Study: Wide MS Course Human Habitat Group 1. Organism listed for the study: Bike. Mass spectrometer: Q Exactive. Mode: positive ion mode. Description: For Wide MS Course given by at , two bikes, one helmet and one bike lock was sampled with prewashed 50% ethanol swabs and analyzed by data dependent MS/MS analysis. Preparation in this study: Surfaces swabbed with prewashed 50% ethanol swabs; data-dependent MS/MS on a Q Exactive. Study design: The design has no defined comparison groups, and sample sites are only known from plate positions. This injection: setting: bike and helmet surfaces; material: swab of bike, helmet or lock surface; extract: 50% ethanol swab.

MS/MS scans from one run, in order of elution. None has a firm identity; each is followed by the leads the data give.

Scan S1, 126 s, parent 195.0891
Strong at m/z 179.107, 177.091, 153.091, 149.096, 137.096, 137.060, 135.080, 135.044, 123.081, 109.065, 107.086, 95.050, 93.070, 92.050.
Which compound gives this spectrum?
Small ions: 149.096 C10H13O+, 137.096 C9H13O+, 135.080 C9H11O+, 123.081 C8H11O+, 93.070 C7H9+, 92.050 C6H6N+.

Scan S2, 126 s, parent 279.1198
Strong at m/z 265.142, 251.086, 247.133, 217.122, 212.118, 199.111, 195.094, 123.081 [C8H11O+], 109.065 [C7H9O+], 99.044 [C5H7O2+], 95.050 [C6H7O+].
Weak at m/z 259.026, 165.091 [C10H13O2+], 111.044 [C6H7O2+].
Which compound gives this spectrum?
The ion is C13H20NaO5+. Another ion of the same compound would help confirm this. (p = 0.97)

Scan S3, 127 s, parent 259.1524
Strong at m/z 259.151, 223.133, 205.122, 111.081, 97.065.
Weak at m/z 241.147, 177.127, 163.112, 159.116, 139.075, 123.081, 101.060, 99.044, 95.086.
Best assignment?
Mass differences fit 2 H2O to 223.133. Small ions: 159.116 C12H15+, 123.081 C8H11O+, 111.081 C7H11O+, 101.060 C5H9O2+, 95.086 C7H11+.
